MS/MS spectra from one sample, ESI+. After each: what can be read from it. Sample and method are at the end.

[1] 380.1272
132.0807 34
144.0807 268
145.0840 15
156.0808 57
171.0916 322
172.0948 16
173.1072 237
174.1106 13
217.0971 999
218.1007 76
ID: Candidate ion formulas, none certain: C17H22N3O5S+ 0.83. The first would be C17H21N3O5S as [M+H]+. Under C17H22N3O5S+: fragments: 217.0971 C12H13N2O2+, 173.1072 C11H13N2+, 171.0916 C11H11N2+, 156.0808 C11H10N+, 144.0807 C10H10N+. Retention 1.9 min.

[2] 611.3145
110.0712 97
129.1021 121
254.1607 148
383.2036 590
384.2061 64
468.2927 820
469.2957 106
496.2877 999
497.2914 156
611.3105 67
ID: Fragments with one fitting formula: 110.0712 C5H8N3+. Retention 2.0 min.

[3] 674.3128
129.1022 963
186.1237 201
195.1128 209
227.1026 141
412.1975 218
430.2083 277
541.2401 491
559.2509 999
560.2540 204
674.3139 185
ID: Candidate ion formulas, none certain: C30H48N3O14+ 0.12. Retention 2.0 min.

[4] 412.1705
128.0705 50 C6H10NO2+
176.0704 53 C10H10NO2+
197.1283 45 C10H17N2O2+
222.0760 53 C11H12NO4+
292.1502 47 C11H22N3O6+
335.1235 65 C16H19N2O6+ (loss of C2H7NO2)
366.1657 203 C17H24N3O6+ (loss of CH2O2)
378.1294 91 C17H20N3O7+ (loss of CH6O)
394.1607 999 C18H24N3O7+ (loss of H2O)
395.1638 134
ID: C18H26N3O8+; most likely C18H25N3O8 as [M+H]+. No structure assigned. This scan alone may not settle the call. (p = 0.78). Retention 2.2 min.

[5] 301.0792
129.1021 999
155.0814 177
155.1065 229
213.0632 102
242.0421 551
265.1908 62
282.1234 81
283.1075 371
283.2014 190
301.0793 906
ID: C13H14N2NaO5+; most likely C13H14N2O5 as [M+Na]+. No structure assigned. Retention 2.2 min.

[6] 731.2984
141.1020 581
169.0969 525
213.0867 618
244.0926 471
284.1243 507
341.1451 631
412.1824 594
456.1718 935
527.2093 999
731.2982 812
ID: Candidate ion formulas, none certain: C31H47N4O16+ 0.54. Under C31H47N4O16+: peaks explained: 527.2093 C20H35N2O14+, 456.1718 C17H30NO13+, 412.1824 C16H30NO11+, 284.1243 C12H18N3O5+, 244.0926 C9H14N3O5+, 213.0867 C9H13N2O4+, 169.0969 C8H13N2O2+, 141.1020 C7H13N2O+. Retention 2.3 min.

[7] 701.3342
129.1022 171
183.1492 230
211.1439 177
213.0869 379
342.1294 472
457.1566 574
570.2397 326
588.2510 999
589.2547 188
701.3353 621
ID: No annotation. Retention 2.5 min.

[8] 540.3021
116.0706 169 C5H10NO2+
129.1021 108
183.1491 110 C10H19N2O+
213.0869 207 C9H13N2O4+
215.1390 193 C10H19N2O3+
298.1758 110 C14H24N3O4+
308.1601 119 C15H22N3O4+
326.1709 999 C15H24N3O5+
327.1743 115
425.2391 280 C20H33N4O6+
ID: Tentative composition C25H42N5O8+. (p = 0.63). Retention 2.6 min.

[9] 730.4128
116.0704 60 C5H10NO2+
129.1021 86
213.0867 28
213.1234 56 C10H17N2O3+
244.1288 39
589.3314 44
633.3574 43
686.3844 583
687.3871 137
730.4106 999 precursor
ID: [M+Na]+ of C34H57N7O9; probably CC(C)C(NC(=O)C(NC(=O)C1CCCN1C(=O)C(N)C(C)O)C(C)C)C(=O)NC(C(=O)N1CCCC1C(=O)N1CCCC1C(=O)O)C(C)C or a near isomer. Class: Polypeptides. This ion alone may not settle the call. (p = 0.75). Retention 2.7 min.

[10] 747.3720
129.1022 827
159.0916 999 C10H11N2+
226.1183 365 C10H16N3O3+
244.1286 253 C10H18N3O4+
260.1967 510 C12H26N3O3+
302.1132 837 C15H16N3O4+
316.1135 301
319.1403 278
373.1507 290
747.3658 646 precursor
ID: C34H51N8O11+; most likely C34H50N8O11 as [M+H]+. No structure assigned. This scan alone may not settle the call. (p = 0.74). Retention 2.8 min.

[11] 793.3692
136.0757 165 C8H10NO+
197.1284 56 C10H17N2O2+
203.1024 999 C8H15N2O4+
225.1233 114 C11H17N2O3+
340.1501 525
341.1534 47
366.1658 134
383.1922 462
411.1871 937
412.1906 107
ID: C35H53N8O13+; most likely C35H49N7O13 as [M+NH4]+. No structure assigned. (p = 0.74). Retention 2.8 min.

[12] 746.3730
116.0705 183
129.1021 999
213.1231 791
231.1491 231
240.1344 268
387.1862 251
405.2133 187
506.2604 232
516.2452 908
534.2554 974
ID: Fragments with one fitting formula: 116.0705 C5H10NO2+. Retention 2.9 min.

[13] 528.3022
102.0549 53 C4H8NO2+
116.0705 270 C5H10NO2+
143.1178 730 C7H15N2O+
171.1127 999 C8H15N2O2+
215.1388 94 C10H19N2O3+
229.1545 267 C11H21N2O3+
243.1338 80 C11H19N2O4+
300.1551 921 C13H22N3O5+
301.1588 71
385.2442 59 C18H33N4O5+
ID: C24H42N5O8+; most likely C24H41N5O8 as [M+H]+. No structure assigned. (p = 0.78). Retention 3.1 min.

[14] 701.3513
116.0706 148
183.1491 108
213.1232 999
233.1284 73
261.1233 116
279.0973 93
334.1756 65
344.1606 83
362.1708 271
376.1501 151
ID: Candidate ion formulas, none certain: C40H47F2N4O5+ 0.58. The first would be C40H46F2N4O5 as [M+H]+. Under C40H47F2N4O5+: assigned ions: 213.1232 C10H17N2O3+, 183.1491 C10H19N2O+, 116.0706 C5H10NO2+. Retention 3.3 min.

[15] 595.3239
169.1335 398 C9H17N2O+
197.1283 374 C10H17N2O2+
256.1444 165 C15H18N3O+
284.1392 490 C16H18N3O2+
294.1812 163 C15H24N3O3+
381.1917 171 C21H25N4O3+
399.2028 162 C21H27N4O4+
452.2653 279 C25H34N5O3+
480.2603 204 C26H34N5O4+
496.2552 999 C26H34N5O5+ (loss of C5H9NO)
ID: Tentative composition C31H43N6O6+. (p = 0.83). Retention 3.3 min.

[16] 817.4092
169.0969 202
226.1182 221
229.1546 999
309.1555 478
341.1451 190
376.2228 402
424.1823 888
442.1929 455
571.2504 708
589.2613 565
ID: Not annotated. Retention 3.4 min.

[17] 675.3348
120.0807 372 C8H10N+
157.0971 318 C7H13N2O2+
185.0919 400 C8H13N2O3+
229.1546 938 C11H21N2O3+
314.1494 190 C17H20N3O3+
332.1603 220 C17H22N3O4+
344.1813 167 C15H26N3O6+
360.1551 394 C18H22N3O5+
447.1871 999 C21H27N4O7+
448.1903 118
ID: Tentative composition C32H47N6O10+. (p = 0.58). Retention 3.4 min.

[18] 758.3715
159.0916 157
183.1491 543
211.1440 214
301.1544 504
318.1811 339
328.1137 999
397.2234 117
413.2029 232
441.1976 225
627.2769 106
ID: Fragments with one fitting formula: 159.0916 C10H11N2+. Commonly read as 159.0916 (tryptophan immonium), though other structures fit. Candidate ion formulas, none certain: C35H56N3O15+ 0.15. Retention 3.9 min.

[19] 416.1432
121.0737 21
129.1022 19
167.0790 206 C6H12N2NaO2+
239.1000 49 C9H16N2NaO4+
244.0579 592 C11H11NNaO4+
245.0615 36
273.1346 55 C13H21O6+
296.1215 69 C11H19N3NaO5+
372.1165 120 C16H19N3NaO6+ (loss of C2H4O)
416.1429 999 precursor
ID: C18H23N3NaO7+; most likely C18H23N3O7 as [M+Na]+. No structure assigned. This ion alone may not settle the call. (p = 0.88). Retention 4.1 min.

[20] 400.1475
129.1020 43
151.0841 536 C6H12N2NaO+
152.0680 25 C6H11NNaO2+
179.1153 32 C8H16N2NaO+
223.1050 59 C9H16N2NaO3+
244.0579 408 C11H11NNaO4+
245.0612 18
280.1266 80 C11H19N3NaO4+
356.1215 155 C16H19N3NaO5+ (loss of C2H4O)
400.1477 999 precursor
ID: C18H23N3NaO6+; most likely C18H23N3O6 as [M+Na]+. No structure assigned. This ion alone may not settle the call. (p = 0.77). Retention 4.1 min.

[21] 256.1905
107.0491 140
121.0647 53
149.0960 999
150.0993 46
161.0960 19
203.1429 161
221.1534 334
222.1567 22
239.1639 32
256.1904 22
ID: Tentative composition C14H26NO3+. Much of the strong signal is not assigned to this ion. Retention 4.1 min.

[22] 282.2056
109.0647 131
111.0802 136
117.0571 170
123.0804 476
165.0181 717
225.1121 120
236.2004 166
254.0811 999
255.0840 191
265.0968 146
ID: Tentative composition C16H28NO3+. Much of the strong signal is not assigned to this ion. Retention 4.6 min.

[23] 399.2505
101.0962 147 C6H13O+ (*CCOCCCC)
109.1010 76 C8H13+
113.0594 51 C6H9O2+
123.0415 78
123.0803 118 C8H11O+
124.9998 51 C2H6O4P+
143.0103 184 C2H8O5P+
199.0729 999 C6H16O5P+
296.2945 286
299.1616 170 C12H28O6P+ (*OP(=O)(OCCOCCCC)OCCOCCCC)
ID: [M+H]+ of C18H39O7P, probably Tri(butoxyethyl)phosphate, CCCCOCCOP(=O)(OCCOCCCC)OCCOCCCC. (p = 0.89). Retention 7.5 min.
Ranked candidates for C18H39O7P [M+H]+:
  Tri(butoxyethyl)phosphate, CCCCOCCOP(=O)(OCCOCCCC)OCCOCCCC (0.89)
  none of these (0.11)

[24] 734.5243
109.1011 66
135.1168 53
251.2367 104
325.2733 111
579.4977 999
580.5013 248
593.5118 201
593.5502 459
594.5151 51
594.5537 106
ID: Fragments with one fitting formula: 135.1168 C10H15+, 109.1011 C8H13+. Retention 10.9 min.

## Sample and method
Organism: Streptomyces sp.
Acquired on: Q Exactive
Preparation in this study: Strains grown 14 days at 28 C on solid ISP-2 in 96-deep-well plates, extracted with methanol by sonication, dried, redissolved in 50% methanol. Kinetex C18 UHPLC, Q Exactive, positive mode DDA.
Extract: methanol
Method: C18 reversed phase, positive mode DDA, Q Exactive
Time: 14 days
Material: culture extract
Medium: ISP-2 agar
Project: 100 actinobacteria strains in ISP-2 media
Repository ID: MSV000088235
